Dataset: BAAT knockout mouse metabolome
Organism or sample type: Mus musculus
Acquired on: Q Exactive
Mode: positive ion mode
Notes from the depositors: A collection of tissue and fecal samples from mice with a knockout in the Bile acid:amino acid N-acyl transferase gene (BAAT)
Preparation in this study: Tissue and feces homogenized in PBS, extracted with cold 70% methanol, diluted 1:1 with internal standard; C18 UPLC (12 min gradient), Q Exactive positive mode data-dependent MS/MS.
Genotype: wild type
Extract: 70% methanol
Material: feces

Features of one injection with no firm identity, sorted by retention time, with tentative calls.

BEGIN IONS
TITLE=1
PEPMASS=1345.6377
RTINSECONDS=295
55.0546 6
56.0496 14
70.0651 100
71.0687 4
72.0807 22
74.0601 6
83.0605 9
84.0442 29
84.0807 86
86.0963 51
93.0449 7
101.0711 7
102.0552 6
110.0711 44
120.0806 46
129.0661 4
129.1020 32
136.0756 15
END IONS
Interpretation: Fragments with one fitting formula: 136.0756 C8H10NO+, 129.1020 C6H13N2O+, 120.0806 C8H10N+, 110.0711 C5H8N3+, 102.0552 C4H8NO2+, 101.0711 C4H9N2O+, 93.0449 C5H5N2+, 86.0963 C5H12N+, 84.0807 C5H10N+, 84.0442 C4H6NO+, 83.0605 C4H7N2+, 74.0601 C3H8NO+, 72.0807 C4H10N+, 70.0651 C4H8N+, 56.0496 C3H6N+, 55.0546 C4H7+. Formula: undetermined. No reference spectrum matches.

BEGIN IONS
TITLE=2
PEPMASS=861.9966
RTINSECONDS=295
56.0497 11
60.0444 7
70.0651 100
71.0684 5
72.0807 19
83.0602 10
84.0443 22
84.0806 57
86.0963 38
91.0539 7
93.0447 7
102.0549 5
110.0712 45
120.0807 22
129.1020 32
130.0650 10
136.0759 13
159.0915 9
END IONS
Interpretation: Fragments with one fitting formula: 159.0915 C10H11N2+, 136.0759 C8H10NO+, 130.0650 C9H8N+, 129.1020 C6H13N2O+, 120.0807 C8H10N+, 110.0712 C5H8N3+, 102.0549 C4H8NO2+, 93.0447 C5H5N2+, 91.0539 C7H7+, 86.0963 C5H12N+, 84.0806 C5H10N+, 84.0443 C4H6NO+, 83.0602 C4H7N2+, 72.0807 C4H10N+, 70.0651 C4H8N+, 60.0444 C2H6NO+, 56.0497 C3H6N+. Formula: undetermined. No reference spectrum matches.

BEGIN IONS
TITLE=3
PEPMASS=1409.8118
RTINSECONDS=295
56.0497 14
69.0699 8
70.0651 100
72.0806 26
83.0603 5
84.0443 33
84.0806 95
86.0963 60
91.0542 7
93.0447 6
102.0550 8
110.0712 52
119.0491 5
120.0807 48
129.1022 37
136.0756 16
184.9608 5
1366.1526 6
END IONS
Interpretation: Fragments with one fitting formula: 136.0756 C8H10NO+, 129.1022 C6H13N2O+, 120.0807 C8H10N+, 110.0712 C5H8N3+, 102.0550 C4H8NO2+, 93.0447 C5H5N2+, 91.0542 C7H7+, 86.0963 C5H12N+, 84.0806 C5H10N+, 84.0443 C4H6NO+, 83.0603 C4H7N2+, 72.0806 C4H10N+, 70.0651 C4H8N+, 69.0699 C5H9+, 56.0497 C3H6N+. Formula: undetermined. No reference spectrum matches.

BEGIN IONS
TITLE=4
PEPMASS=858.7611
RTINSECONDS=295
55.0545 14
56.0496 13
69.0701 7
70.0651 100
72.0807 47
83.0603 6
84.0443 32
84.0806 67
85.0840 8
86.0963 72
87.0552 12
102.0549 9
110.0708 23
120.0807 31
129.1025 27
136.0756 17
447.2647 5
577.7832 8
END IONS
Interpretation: Fragments with one fitting formula: 136.0756 C8H10NO+, 129.1025 C6H13N2O+, 120.0807 C8H10N+, 110.0708 C5H8N3+, 102.0549 C4H8NO2+, 87.0552 C3H7N2O+, 86.0963 C5H12N+, 84.0806 C5H10N+, 84.0443 C4H6NO+, 83.0603 C4H7N2+, 72.0807 C4H10N+, 70.0651 C4H8N+, 69.0701 C5H9+, 56.0496 C3H6N+, 55.0545 C4H7+. Formula: undetermined. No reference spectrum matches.

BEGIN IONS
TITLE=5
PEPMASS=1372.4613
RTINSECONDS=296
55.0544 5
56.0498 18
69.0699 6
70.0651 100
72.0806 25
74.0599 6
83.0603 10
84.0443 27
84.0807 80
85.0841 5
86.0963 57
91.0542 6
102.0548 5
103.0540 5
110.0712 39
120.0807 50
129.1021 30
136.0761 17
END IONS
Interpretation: Fragments with one fitting formula: 136.0761 C8H10NO+, 129.1021 C6H13N2O+, 120.0807 C8H10N+, 110.0712 C5H8N3+, 103.0540 C8H7+, 102.0548 C4H8NO2+, 91.0542 C7H7+, 86.0963 C5H12N+, 84.0807 C5H10N+, 84.0443 C4H6NO+, 83.0603 C4H7N2+, 74.0599 C3H8NO+, 72.0806 C4H10N+, 70.0651 C4H8N+, 69.0699 C5H9+, 56.0498 C3H6N+. Formula: undetermined. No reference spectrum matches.

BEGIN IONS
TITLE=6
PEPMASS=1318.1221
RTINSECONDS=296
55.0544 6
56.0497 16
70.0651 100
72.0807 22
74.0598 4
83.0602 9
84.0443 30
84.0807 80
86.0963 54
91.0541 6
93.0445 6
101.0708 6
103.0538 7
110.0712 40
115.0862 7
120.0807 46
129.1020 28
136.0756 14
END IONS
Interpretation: Fragments with one fitting formula: 136.0756 C8H10NO+, 129.1020 C6H13N2O+, 120.0807 C8H10N+, 115.0862 C5H11N2O+, 110.0712 C5H8N3+, 103.0538 C8H7+, 101.0708 C4H9N2O+, 93.0445 C5H5N2+, 91.0541 C7H7+, 86.0963 C5H12N+, 84.0807 C5H10N+, 84.0443 C4H6NO+, 83.0602 C4H7N2+, 72.0807 C4H10N+, 70.0651 C4H8N+, 56.0497 C3H6N+, 55.0544 C4H7+. Formula: undetermined. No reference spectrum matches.

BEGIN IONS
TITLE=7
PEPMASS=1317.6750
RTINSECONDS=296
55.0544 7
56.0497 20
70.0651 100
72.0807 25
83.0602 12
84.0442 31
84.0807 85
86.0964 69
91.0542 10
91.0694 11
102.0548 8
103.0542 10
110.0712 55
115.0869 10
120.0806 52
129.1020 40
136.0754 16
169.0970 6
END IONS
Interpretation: Fragments with one fitting formula: 169.0970 C8H13N2O2+, 136.0754 C8H10NO+, 129.1020 C6H13N2O+, 120.0806 C8H10N+, 115.0869 C5H11N2O+, 110.0712 C5H8N3+, 103.0542 C8H7+, 102.0548 C4H8NO2+, 91.0542 C7H7+, 86.0964 C5H12N+, 84.0807 C5H10N+, 84.0442 C4H6NO+, 83.0602 C4H7N2+, 72.0807 C4H10N+, 70.0651 C4H8N+, 56.0497 C3H6N+, 55.0544 C4H7+. Formula: undetermined. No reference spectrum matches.

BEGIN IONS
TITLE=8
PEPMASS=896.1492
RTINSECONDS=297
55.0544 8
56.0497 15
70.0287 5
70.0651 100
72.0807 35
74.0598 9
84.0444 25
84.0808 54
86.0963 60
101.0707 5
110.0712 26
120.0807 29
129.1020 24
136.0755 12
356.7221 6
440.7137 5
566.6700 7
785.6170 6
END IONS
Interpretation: Fragments with one fitting formula: 136.0755 C8H10NO+, 129.1020 C6H13N2O+, 120.0807 C8H10N+, 110.0712 C5H8N3+, 101.0707 C4H9N2O+, 86.0963 C5H12N+, 84.0808 C5H10N+, 84.0444 C4H6NO+, 74.0598 C3H8NO+, 72.0807 C4H10N+, 70.0651 C4H8N+, 70.0287 C3H4NO+, 56.0497 C3H6N+, 55.0544 C4H7+. Formula: undetermined. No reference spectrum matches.

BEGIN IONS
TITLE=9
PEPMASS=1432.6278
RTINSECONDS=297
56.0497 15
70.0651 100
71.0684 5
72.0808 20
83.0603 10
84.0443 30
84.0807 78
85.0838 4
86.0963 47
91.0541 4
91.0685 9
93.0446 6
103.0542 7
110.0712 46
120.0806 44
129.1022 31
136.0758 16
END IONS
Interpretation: Fragments with one fitting formula: 136.0758 C8H10NO+, 129.1022 C6H13N2O+, 120.0806 C8H10N+, 110.0712 C5H8N3+, 103.0542 C8H7+, 93.0446 C5H5N2+, 86.0963 C5H12N+, 84.0807 C5H10N+, 84.0443 C4H6NO+, 83.0603 C4H7N2+, 72.0808 C4H10N+, 70.0651 C4H8N+, 56.0497 C3H6N+. Formula: undetermined. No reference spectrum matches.

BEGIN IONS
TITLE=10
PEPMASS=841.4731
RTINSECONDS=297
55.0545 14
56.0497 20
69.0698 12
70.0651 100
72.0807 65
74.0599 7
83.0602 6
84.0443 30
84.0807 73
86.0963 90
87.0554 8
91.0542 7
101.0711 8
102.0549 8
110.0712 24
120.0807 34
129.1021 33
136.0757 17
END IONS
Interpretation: Fragments with one fitting formula: 136.0757 C8H10NO+, 129.1021 C6H13N2O+, 120.0807 C8H10N+, 110.0712 C5H8N3+, 102.0549 C4H8NO2+, 101.0711 C4H9N2O+, 91.0542 C7H7+, 87.0554 C3H7N2O+, 86.0963 C5H12N+, 84.0807 C5H10N+, 84.0443 C4H6NO+, 83.0602 C4H7N2+, 74.0599 C3H8NO+, 72.0807 C4H10N+, 70.0651 C4H8N+, 69.0698 C5H9+, 56.0497 C3H6N+, 55.0545 C4H7+. Formula: undetermined. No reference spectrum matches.

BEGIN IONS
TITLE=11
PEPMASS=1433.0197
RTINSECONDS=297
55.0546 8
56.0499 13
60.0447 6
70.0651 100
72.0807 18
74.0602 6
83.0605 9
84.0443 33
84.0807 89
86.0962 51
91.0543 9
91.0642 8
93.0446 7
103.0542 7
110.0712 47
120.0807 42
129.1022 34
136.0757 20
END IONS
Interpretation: Fragments with one fitting formula: 136.0757 C8H10NO+, 129.1022 C6H13N2O+, 120.0807 C8H10N+, 110.0712 C5H8N3+, 103.0542 C8H7+, 93.0446 C5H5N2+, 91.0543 C7H7+, 86.0962 C5H12N+, 84.0807 C5H10N+, 84.0443 C4H6NO+, 83.0605 C4H7N2+, 74.0602 C3H8NO+, 72.0807 C4H10N+, 70.0651 C4H8N+, 60.0447 C2H6NO+, 56.0499 C3H6N+, 55.0546 C4H7+. Formula: undetermined. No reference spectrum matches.

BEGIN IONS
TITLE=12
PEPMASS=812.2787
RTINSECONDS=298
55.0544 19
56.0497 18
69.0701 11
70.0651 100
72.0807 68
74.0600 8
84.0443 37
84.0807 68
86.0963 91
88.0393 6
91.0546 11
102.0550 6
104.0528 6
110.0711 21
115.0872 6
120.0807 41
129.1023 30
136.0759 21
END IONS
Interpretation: Fragments with one fitting formula: 136.0759 C8H10NO+, 129.1023 C6H13N2O+, 120.0807 C8H10N+, 110.0711 C5H8N3+, 102.0550 C4H8NO2+, 91.0546 C7H7+, 88.0393 C3H6NO2+, 86.0963 C5H12N+, 84.0807 C5H10N+, 84.0443 C4H6NO+, 74.0600 C3H8NO+, 72.0807 C4H10N+, 70.0651 C4H8N+, 69.0701 C5H9+, 56.0497 C3H6N+, 55.0544 C4H7+. Formula: undetermined. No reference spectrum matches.

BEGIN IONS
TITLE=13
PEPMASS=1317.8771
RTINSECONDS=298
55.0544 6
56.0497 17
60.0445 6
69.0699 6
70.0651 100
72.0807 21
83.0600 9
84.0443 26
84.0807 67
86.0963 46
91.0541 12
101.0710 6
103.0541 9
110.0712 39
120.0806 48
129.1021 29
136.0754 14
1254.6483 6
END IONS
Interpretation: Fragments with one fitting formula: 136.0754 C8H10NO+, 129.1021 C6H13N2O+, 120.0806 C8H10N+, 110.0712 C5H8N3+, 103.0541 C8H7+, 101.0710 C4H9N2O+, 91.0541 C7H7+, 86.0963 C5H12N+, 84.0807 C5H10N+, 84.0443 C4H6NO+, 83.0600 C4H7N2+, 72.0807 C4H10N+, 70.0651 C4H8N+, 69.0699 C5H9+, 60.0445 C2H6NO+, 56.0497 C3H6N+, 55.0544 C4H7+. Formula: undetermined. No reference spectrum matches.

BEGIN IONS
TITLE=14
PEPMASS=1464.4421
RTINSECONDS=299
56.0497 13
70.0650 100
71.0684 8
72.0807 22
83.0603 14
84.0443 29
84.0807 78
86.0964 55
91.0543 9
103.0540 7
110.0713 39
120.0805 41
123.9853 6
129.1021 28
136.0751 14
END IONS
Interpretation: Fragments with one fitting formula: 136.0751 C8H10NO+, 129.1021 C6H13N2O+, 120.0805 C8H10N+, 110.0713 C5H8N3+, 103.0540 C8H7+, 91.0543 C7H7+, 86.0964 C5H12N+, 84.0807 C5H10N+, 84.0443 C4H6NO+, 83.0603 C4H7N2+, 72.0807 C4H10N+, 70.0650 C4H8N+, 56.0497 C3H6N+. Formula: undetermined. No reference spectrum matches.

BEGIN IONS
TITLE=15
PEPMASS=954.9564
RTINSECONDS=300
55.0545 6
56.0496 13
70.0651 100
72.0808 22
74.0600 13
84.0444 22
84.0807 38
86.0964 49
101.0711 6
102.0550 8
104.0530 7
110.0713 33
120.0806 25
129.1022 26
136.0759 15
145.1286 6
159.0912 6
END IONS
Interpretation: Fragments with one fitting formula: 159.0912 C10H11N2+, 136.0759 C8H10NO+, 129.1022 C6H13N2O+, 120.0806 C8H10N+, 110.0713 C5H8N3+, 102.0550 C4H8NO2+, 101.0711 C4H9N2O+, 86.0964 C5H12N+, 84.0807 C5H10N+, 84.0444 C4H6NO+, 74.0600 C3H8NO+, 72.0808 C4H10N+, 70.0651 C4H8N+, 56.0496 C3H6N+, 55.0545 C4H7+. Formula: undetermined. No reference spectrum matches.

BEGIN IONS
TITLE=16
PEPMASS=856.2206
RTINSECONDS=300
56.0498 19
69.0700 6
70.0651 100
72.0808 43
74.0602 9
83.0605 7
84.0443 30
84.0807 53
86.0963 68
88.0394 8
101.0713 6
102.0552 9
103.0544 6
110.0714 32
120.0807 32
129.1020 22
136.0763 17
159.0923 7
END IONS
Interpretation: Fragments with one fitting formula: 129.1020 C6H13N2O+, 120.0807 C8H10N+, 110.0714 C5H8N3+, 103.0544 C8H7+, 102.0552 C4H8NO2+, 101.0713 C4H9N2O+, 88.0394 C3H6NO2+, 86.0963 C5H12N+, 84.0807 C5H10N+, 84.0443 C4H6NO+, 83.0605 C4H7N2+, 74.0602 C3H8NO+, 72.0808 C4H10N+, 70.0651 C4H8N+, 69.0700 C5H9+, 56.0498 C3H6N+. Formula: undetermined. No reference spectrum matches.

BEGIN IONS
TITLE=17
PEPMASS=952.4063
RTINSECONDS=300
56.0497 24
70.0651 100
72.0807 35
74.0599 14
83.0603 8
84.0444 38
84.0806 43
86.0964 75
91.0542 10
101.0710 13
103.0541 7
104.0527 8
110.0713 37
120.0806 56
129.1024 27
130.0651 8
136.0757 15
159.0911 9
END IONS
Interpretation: Fragments with one fitting formula: 159.0911 C10H11N2+, 136.0757 C8H10NO+, 130.0651 C9H8N+, 129.1024 C6H13N2O+, 120.0806 C8H10N+, 110.0713 C5H8N3+, 103.0541 C8H7+, 101.0710 C4H9N2O+, 91.0542 C7H7+, 86.0964 C5H12N+, 84.0806 C5H10N+, 84.0444 C4H6NO+, 83.0603 C4H7N2+, 74.0599 C3H8NO+, 72.0807 C4H10N+, 70.0651 C4H8N+, 56.0497 C3H6N+. Formula: undetermined. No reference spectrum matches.

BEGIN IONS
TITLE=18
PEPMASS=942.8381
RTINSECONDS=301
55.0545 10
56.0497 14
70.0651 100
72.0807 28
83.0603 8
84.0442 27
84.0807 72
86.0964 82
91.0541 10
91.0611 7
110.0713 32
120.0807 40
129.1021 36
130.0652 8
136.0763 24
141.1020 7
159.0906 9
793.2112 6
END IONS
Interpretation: Fragments with one fitting formula: 141.1020 C7H13N2O+, 130.0652 C9H8N+, 129.1021 C6H13N2O+, 120.0807 C8H10N+, 110.0713 C5H8N3+, 91.0541 C7H7+, 86.0964 C5H12N+, 84.0807 C5H10N+, 84.0442 C4H6NO+, 83.0603 C4H7N2+, 72.0807 C4H10N+, 70.0651 C4H8N+, 56.0497 C3H6N+, 55.0545 C4H7+. Formula: undetermined. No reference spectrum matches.

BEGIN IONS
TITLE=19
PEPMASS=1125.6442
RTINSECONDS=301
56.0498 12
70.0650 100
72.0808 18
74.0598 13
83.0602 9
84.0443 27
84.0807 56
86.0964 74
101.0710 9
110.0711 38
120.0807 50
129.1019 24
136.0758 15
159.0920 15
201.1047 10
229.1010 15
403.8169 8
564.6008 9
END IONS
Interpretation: Fragments with one fitting formula: 159.0920 C10H11N2+, 136.0758 C8H10NO+, 129.1019 C6H13N2O+, 120.0807 C8H10N+, 110.0711 C5H8N3+, 101.0710 C4H9N2O+, 86.0964 C5H12N+, 84.0807 C5H10N+, 84.0443 C4H6NO+, 83.0602 C4H7N2+, 74.0598 C3H8NO+, 72.0808 C4H10N+, 70.0650 C4H8N+, 56.0498 C3H6N+. Formula: undetermined. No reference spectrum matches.

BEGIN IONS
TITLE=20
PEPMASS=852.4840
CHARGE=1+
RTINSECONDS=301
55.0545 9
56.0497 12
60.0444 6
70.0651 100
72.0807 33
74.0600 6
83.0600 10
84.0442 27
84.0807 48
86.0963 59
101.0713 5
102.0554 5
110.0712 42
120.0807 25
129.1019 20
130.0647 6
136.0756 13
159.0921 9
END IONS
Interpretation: Fragments with one fitting formula: 136.0756 C8H10NO+, 130.0647 C9H8N+, 129.1019 C6H13N2O+, 120.0807 C8H10N+, 110.0712 C5H8N3+, 102.0554 C4H8NO2+, 101.0713 C4H9N2O+, 86.0963 C5H12N+, 84.0807 C5H10N+, 84.0442 C4H6NO+, 83.0600 C4H7N2+, 74.0600 C3H8NO+, 72.0807 C4H10N+, 70.0651 C4H8N+, 60.0444 C2H6NO+, 56.0497 C3H6N+, 55.0545 C4H7+. Formula: undetermined. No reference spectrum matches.

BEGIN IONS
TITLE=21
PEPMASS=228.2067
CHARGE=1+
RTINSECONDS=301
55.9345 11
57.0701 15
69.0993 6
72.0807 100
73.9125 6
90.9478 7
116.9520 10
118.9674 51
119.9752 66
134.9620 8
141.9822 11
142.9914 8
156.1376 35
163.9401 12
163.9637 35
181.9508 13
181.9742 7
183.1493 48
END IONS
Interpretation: Ion formula probably C12H26N3O+. This spectrum alone may not be enough to confirm it.
Peak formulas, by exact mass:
- 183.1493: C10H19N2O+ loss of C2H7N
- 156.1376: C9H18NO+ loss of C3H8N2
- 72.0807: C4H10N+ loss of C8H16N2O
- 57.0701: C4H9+ loss of C8H17N3O

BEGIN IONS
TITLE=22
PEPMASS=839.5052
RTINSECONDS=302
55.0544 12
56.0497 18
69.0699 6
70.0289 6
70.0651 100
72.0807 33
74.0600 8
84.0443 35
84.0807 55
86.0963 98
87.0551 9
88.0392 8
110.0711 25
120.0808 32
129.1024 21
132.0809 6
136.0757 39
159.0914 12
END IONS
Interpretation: Fragments with one fitting formula: 159.0914 C10H11N2+, 136.0757 C8H10NO+, 132.0809 C9H10N+, 129.1024 C6H13N2O+, 120.0808 C8H10N+, 110.0711 C5H8N3+, 88.0392 C3H6NO2+, 87.0551 C3H7N2O+, 86.0963 C5H12N+, 84.0807 C5H10N+, 84.0443 C4H6NO+, 74.0600 C3H8NO+, 72.0807 C4H10N+, 70.0651 C4H8N+, 70.0289 C3H4NO+, 69.0699 C5H9+, 56.0497 C3H6N+, 55.0544 C4H7+. Formula: undetermined. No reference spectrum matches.

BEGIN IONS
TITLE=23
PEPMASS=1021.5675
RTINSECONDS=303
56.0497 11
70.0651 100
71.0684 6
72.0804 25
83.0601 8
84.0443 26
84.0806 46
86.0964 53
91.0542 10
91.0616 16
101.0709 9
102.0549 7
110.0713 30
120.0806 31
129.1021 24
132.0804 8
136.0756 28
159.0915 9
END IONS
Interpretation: Ion formula probably C49H85N2O20+. This ion alone may not settle the call.
Peak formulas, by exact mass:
- 159.0915: C10H11N2+
- 136.0756: C8H10NO+
- 132.0804: C9H10N+
- 129.1021: C6H13N2O+
- 120.0806: C8H10N+
- 102.0549: C4H8NO2+
- 101.0709: C4H9N2O+
- 91.0542: C7H7+
- 86.0964: C5H12N+
- 84.0806: C5H10N+
- 84.0443: C4H6NO+
- 83.0601: C4H7N2+
- 72.0804: C4H10N+
- 70.0651: C4H8N+
- 56.0497: C3H6N+

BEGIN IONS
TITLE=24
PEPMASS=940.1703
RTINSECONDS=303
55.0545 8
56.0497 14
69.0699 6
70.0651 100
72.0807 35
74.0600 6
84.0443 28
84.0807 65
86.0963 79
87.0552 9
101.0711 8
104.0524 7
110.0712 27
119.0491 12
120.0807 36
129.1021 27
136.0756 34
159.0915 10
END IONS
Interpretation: Fragments with one fitting formula: 159.0915 C10H11N2+, 136.0756 C8H10NO+, 129.1021 C6H13N2O+, 120.0807 C8H10N+, 110.0712 C5H8N3+, 101.0711 C4H9N2O+, 87.0552 C3H7N2O+, 86.0963 C5H12N+, 84.0807 C5H10N+, 84.0443 C4H6NO+, 74.0600 C3H8NO+, 72.0807 C4H10N+, 70.0651 C4H8N+, 69.0699 C5H9+, 56.0497 C3H6N+, 55.0545 C4H7+. Formula: undetermined. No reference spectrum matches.

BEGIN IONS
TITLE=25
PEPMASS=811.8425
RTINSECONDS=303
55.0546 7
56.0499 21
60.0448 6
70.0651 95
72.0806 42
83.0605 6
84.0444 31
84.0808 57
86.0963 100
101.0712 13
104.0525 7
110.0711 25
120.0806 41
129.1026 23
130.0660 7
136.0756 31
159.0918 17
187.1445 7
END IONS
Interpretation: Fragments with one fitting formula: 159.0918 C10H11N2+, 136.0756 C8H10NO+, 129.1026 C6H13N2O+, 120.0806 C8H10N+, 110.0711 C5H8N3+, 101.0712 C4H9N2O+, 86.0963 C5H12N+, 84.0808 C5H10N+, 84.0444 C4H6NO+, 83.0605 C4H7N2+, 72.0806 C4H10N+, 70.0651 C4H8N+, 60.0448 C2H6NO+, 56.0499 C3H6N+, 55.0546 C4H7+. Formula: undetermined. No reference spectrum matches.
